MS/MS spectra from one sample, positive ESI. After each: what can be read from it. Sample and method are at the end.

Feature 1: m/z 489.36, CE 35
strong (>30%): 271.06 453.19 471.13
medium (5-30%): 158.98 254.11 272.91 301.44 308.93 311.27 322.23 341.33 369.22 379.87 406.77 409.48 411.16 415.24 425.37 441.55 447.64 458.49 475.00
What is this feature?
Tentative composition C30H49O5+. The call may need more than this one scan. Elutes at 57.7 min.

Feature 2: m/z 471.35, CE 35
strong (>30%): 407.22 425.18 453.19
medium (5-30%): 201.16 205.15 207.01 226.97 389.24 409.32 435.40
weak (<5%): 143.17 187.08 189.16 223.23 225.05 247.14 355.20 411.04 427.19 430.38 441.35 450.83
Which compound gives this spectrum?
Tentative composition C30H47O4+. The call may need more than this one scan. Elutes at 58.6 min.

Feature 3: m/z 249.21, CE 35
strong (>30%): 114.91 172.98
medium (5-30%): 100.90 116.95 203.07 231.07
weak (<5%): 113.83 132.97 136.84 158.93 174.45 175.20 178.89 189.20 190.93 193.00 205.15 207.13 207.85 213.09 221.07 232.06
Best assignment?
Tentative composition C13H29O4+. The call may need more than this one scan. Elutes at 58.9 min.

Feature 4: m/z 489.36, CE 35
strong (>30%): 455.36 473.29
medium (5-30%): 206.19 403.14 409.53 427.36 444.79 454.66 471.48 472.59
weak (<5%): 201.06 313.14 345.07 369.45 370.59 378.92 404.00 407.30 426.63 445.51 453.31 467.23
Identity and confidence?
Tentative composition C30H49O5+. The call may need more than this one scan. Elutes at 58.7 min.

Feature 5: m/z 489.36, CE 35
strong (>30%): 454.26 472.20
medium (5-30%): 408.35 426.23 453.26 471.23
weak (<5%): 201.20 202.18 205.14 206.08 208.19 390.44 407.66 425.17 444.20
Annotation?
Tentative composition C30H49O5+. The call may need more than this one scan. Elutes at 58.7 min.

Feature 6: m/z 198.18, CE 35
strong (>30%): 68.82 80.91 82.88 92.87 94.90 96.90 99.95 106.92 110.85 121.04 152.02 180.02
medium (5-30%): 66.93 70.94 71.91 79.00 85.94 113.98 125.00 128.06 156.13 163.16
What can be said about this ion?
Tentative composition C12H24NO+. The call may need more than this one scan. Elutes at 58.9 min.

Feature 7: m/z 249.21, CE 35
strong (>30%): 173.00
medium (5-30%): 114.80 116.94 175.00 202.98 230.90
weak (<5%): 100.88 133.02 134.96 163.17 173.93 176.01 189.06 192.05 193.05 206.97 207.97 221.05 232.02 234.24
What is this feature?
Tentative composition C13H29O4+. The call may need more than this one scan. Elutes at 57.6 min.

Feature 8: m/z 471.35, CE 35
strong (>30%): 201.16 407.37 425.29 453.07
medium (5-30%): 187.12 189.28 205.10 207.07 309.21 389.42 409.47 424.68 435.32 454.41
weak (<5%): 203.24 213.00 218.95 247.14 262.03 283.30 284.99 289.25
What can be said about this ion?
Tentative composition C30H47O4+. The call may need more than this one scan. Elutes at 58.7 min.

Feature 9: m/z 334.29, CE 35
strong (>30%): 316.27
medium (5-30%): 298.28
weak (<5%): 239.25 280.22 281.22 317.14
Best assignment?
Tentative composition C18H40NO4+. The call may need more than this one scan. Elutes at 57.9 min.

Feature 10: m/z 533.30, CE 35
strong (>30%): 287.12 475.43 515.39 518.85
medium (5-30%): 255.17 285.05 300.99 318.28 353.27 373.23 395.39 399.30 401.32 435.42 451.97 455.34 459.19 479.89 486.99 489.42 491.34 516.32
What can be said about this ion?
Tentative composition C26H45O11+. The call may need more than this one scan. Elutes at 58.3 min.

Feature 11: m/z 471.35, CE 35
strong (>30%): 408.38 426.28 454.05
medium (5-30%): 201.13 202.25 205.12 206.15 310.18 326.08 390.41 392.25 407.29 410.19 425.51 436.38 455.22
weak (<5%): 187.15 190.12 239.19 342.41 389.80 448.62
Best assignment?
Tentative composition C30H47O4+. The call may need more than this one scan. Elutes at 58.8 min.

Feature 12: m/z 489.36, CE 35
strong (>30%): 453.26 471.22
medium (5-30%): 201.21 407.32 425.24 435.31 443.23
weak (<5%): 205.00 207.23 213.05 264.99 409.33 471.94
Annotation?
Tentative composition C30H49O5+. The call may need more than this one scan. Elutes at 58.6 min.

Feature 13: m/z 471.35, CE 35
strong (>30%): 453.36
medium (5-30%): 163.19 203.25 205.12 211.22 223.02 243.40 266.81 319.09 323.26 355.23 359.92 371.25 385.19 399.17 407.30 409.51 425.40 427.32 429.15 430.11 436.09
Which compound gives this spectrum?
Tentative composition C30H47O4+. The call may need more than this one scan. Elutes at 58.2 min.

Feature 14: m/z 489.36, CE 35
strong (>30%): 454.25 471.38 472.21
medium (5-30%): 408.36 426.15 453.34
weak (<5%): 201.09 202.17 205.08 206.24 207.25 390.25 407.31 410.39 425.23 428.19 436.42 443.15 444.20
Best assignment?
Tentative composition C30H49O5+. The call may need more than this one scan. Elutes at 58.8 min.

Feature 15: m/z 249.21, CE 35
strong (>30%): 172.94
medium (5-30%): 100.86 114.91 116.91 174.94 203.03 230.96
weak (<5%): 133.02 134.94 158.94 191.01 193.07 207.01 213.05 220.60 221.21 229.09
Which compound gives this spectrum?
Tentative composition C13H29O4+. The call may need more than this one scan. Elutes at 58.1 min.

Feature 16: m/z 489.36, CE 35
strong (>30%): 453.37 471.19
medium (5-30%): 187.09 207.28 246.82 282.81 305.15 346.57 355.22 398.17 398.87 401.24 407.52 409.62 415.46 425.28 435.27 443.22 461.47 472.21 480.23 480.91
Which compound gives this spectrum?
Tentative composition C30H49O5+. The call may need more than this one scan. Elutes at 58.2 min.

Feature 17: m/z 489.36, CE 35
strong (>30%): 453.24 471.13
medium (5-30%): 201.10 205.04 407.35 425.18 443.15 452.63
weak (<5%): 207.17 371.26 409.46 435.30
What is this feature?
Tentative composition C30H49O5+. The call may need more than this one scan. Elutes at 58.7 min.

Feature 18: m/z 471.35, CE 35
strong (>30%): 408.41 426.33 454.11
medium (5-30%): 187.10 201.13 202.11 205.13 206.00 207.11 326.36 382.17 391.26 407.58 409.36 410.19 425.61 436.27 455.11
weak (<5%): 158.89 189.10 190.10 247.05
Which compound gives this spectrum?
Tentative composition C30H47O4+. The call may need more than this one scan. Elutes at 58.8 min.

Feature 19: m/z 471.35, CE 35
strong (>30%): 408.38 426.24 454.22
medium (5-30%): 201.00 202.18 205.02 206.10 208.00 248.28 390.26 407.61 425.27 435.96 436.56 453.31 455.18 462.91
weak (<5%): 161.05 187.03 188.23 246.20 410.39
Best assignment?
Tentative composition C30H47O4+. The call may need more than this one scan. Elutes at 58.7 min.

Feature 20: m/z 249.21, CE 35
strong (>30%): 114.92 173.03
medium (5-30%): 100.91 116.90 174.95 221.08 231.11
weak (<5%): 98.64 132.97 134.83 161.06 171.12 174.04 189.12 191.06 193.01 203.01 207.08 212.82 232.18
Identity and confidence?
Tentative composition C13H29O4+. The call may need more than this one scan. Elutes at 57.7 min.

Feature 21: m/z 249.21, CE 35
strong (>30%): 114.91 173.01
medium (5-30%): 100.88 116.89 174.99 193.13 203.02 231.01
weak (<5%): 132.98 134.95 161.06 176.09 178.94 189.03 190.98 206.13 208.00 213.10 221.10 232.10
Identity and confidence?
Tentative composition C13H29O4+. The call may need more than this one scan. Elutes at 58.1 min.

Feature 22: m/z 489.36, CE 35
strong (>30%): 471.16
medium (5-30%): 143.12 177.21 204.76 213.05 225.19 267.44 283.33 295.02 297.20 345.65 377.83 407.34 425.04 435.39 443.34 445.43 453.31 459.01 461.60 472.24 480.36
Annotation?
Tentative composition C30H49O5+. The call may need more than this one scan. Elutes at 58.3 min.

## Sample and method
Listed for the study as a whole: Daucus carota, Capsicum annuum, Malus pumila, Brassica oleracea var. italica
Acquired on: LTQ-FT (Thermo Fisher Scientific)
Sample: organism: Fragaria x ananassa; isolate: KDRI2022_SE62_KP015; tissue: fruit
Data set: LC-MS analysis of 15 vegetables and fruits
